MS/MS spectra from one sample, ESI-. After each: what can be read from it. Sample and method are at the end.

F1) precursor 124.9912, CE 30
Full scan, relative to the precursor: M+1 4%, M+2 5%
LARGE: m/z 96.962 [HO4S- hydrogen sulfate] 79.959
-> [M-H]- of C2H6O4S, probably Ethyl sulfate, CCOS(=O)(=O)O. Class: Organic sulfuric acids and derivatives. Confidence 0.80. Retention 0.6 min.
Structure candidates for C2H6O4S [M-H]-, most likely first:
  Ethyl sulfate, CCOS(=O)(=O)O 80%
  none of these 20%

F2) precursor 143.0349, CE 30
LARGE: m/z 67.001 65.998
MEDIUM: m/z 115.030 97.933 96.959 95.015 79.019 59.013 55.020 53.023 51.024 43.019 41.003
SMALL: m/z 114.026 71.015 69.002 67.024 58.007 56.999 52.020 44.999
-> Tentative composition C6H7O4-. A better scan would help confirm this. Some main peaks are unassigned, so the spectrum may be mixed. Retention 0.6 min.

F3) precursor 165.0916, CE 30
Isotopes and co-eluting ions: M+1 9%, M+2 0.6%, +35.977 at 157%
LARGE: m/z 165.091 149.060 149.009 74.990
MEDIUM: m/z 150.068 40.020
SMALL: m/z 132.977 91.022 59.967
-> Likely formula C10H14O2 ([M-H]-, ion C10H13O2-). Retention 0.6 min.

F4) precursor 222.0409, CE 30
LARGE: m/z 65.999 [C3NO-] 64.019 [C4H2N-]
MEDIUM: m/z 177.047 148.041 [C8H6NO2- (C2H2O3 lost)] 146.023 137.025 [C7H5O3- (C3H3NO2 lost)] 135.947 132.043 121.031 [C7H5O2-] 120.044 [C7H6NO-] 118.030 [C7H4NO-] 109.029 [C6H5O2-] 108.008 106.029 [C6H4NO-] 104.048 90.035 [C6H4N-] 80.014 [C4H2NO-] 69.036 [C4H5O-] 67.016
SMALL: m/z 176.035 [C9H6NO3- (CH2O2 lost)] 164.037 [C8H6NO3- (C2H2O2 lost)] 149.027 136.012 134.023 [C7H4NO2- (C3H4O3 lost)] 133.015 [C4H5O5- (C6H3N lost)] 123.048 109.942 105.033 105.022 104.014 102.038 99.008 [C4H3O3-] 95.013 [C5H3O2-] 93.037 78.036 [C5H4N-] 41.998 [CNO-]
-> Tentative composition C10H8NO5-. Confidence 0.86. Retention 0.6 min.

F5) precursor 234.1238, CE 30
LARGE: m/z 173.011 134.036 [C6H4N3O-]
MEDIUM: m/z 161.048 160.039 [C9H6NO2- (C3H10N2 lost)] 146.025 145.017 117.022 65.999 [C3NO-]
SMALL: m/z 163.037 52.019 [C3H2N-]
-> Likely formula C12H17N3O2 ([M-H]-, ion C12H16N3O2-). A better scan would help confirm this. Confidence 0.79. The spectrum may be mixed. Retention 0.6 min.

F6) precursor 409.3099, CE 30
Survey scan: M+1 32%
LARGE: m/z 409.309 [C28H41O2- precursor] 365.320 [C27H41- (CO2 lost)] 59.014 [C2H3O2-]
MEDIUM: m/z 311.274 [C23H35- (C5H6O2 lost)] 124.990
SMALL: m/z 337.291 [C25H37- (C3H4O2 lost)] 331.257 273.260 [C20H33-] 259.243 [C19H31-] 257.230 [C19H29-] 245.231 217.199 [C16H25-] 215.185 205.199 191.177 189.160 177.163 [C13H21-] 175.149 [C13H19-] 163.150 [C12H19-] 163.076 [C10H11O2-] 142.051 133.103 [C10H13-] 126.057 112.039 67.056 [C5H7-]
-> Tentatively the lipid FA 28:7 (C28H42O2, [M-H]-). Confidence 0.51. Retention 0.6 min.

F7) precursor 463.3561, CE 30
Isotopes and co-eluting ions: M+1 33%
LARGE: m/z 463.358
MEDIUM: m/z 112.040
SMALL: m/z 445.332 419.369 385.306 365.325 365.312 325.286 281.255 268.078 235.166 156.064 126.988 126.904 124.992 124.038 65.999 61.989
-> Tentative composition C32H47O2-. A better scan would help confirm this. Retention 0.6 min.

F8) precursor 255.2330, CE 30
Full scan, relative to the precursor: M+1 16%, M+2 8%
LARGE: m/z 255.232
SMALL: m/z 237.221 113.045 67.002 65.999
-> Composition C16H31O2-; not identified further. A better scan would help confirm this. Retention 0.6 min.

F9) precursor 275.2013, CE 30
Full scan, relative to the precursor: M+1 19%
LARGE: m/z 275.199 [C18H27O2- precursor] 59.014 [C2H3O2-]
MEDIUM: m/z 255.228 231.210 [C17H27- (CO2 lost)] 203.179 [C15H23- (C3H4O2 lost)] 177.161 139.035 135.123 125.024 123.045 [C7H7O2-] 111.009 109.029 [C6H5O2-] 79.958 71.014 [C3H3O2-] 65.998
SMALL: m/z 273.185 245.148 205.124 [C13H17O2- (C5H10 lost)] 191.102 177.093 [C11H13O2- (C7H14 lost)] 175.154 167.104 163.146 153.019 137.938 136.049 131.086 [C10H11-] 127.077 [C7H11O2-] 121.106 95.048 94.028 83.048 81.035 [C5H5O-] 80.967 43.018 [C2H3O-] 41.999
-> Tentative composition C18H27O2-. Confidence 0.74. Retention 0.6 min.

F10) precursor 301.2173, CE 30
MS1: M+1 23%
LARGE: m/z 59.014 [C2H3O2-]
MEDIUM: m/z 301.217 [C20H29O2- precursor] 65.997
SMALL: m/z 281.249 257.225 [C19H29- (CO2 lost)] 255.231 229.198 [C17H25- (C3H4O2 lost)] 149.134 [C11H17-] 135.118 [C10H15-] 121.102 [C9H13-] 113.044 112.039
-> Tentatively the lipid FA 20:5 (C20H30O2, [M-H]-). Confidence 0.56. Retention 0.6 min.

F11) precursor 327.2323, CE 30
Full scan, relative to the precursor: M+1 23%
LARGE: m/z 59.014 [C2H3O2-]
MEDIUM: m/z 327.233 [C22H31O2- precursor] 283.240 [C21H31- (CO2 lost)] 135.118 [C10H15-]
SMALL: m/z 303.236 295.179 255.215 251.193 229.196 [C17H25- (C5H6O2 lost)] 177.088 175.148 [C13H19-] 161.131 147.116 133.103 [C10H13-] 121.102 [C9H13-] 112.040 67.055 [C5H7-]
-> Tentatively the lipid FA 22:6 (C22H32O2, [M-H]-). Confidence 0.50. Retention 0.6 min.

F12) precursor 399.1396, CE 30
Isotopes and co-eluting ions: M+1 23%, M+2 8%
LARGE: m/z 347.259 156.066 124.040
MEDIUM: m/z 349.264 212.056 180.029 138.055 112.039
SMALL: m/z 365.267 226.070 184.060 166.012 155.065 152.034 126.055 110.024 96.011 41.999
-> Likely magnesium adduct ion: MgC16H25NO9-. Confidence 0.58. Retention 0.6 min.

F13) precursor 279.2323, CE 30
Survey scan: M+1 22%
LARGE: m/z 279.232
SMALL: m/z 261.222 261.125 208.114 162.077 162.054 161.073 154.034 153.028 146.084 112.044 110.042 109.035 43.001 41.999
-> Tentative composition C18H31O2-. A better scan would help confirm this. Retention 0.6 min.

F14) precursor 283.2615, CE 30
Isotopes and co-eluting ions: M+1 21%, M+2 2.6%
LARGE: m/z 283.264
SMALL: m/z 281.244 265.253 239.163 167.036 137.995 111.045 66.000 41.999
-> Composition C18H35O2-; not identified further. Retention 0.6 min.

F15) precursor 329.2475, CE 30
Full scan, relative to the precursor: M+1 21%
LARGE: m/z 329.248 [C22H33O2- precursor] 59.013 [C2H3O2-]
MEDIUM: m/z 285.259 [C21H33- (CO2 lost)]
SMALL: m/z 286.082 285.227 283.253 269.242 259.170 [C17H23O2- (C5H10 lost)] 255.226 253.213 251.203 [C16H27O2- (C6H6 lost)] 240.038 232.063 227.188 221.151 219.138 [C14H19O2-] 199.056 198.041 183.013 175.144 167.032 153.016 149.133 [C11H17-] 137.010 126.054 121.989 121.102 [C9H13-] 113.063 [C6H9O2-] 97.064 [C6H9O-] 71.016 67.053 65.997 41.999
-> Tentatively the lipid FA 22:5 (C22H34O2, [M-H]-). Confidence 0.58. Retention 0.7 min.

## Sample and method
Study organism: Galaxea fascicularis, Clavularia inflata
Mass spectrometer: ABI Sciex 6600 TripleTOF
Preparation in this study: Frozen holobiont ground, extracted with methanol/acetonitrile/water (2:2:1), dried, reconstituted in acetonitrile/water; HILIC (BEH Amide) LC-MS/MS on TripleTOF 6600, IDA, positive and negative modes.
Treatment: heat stress (33 °C)
Time: 72 h
Method: HILIC, negative mode
Material: whole coral holobiont
Sample: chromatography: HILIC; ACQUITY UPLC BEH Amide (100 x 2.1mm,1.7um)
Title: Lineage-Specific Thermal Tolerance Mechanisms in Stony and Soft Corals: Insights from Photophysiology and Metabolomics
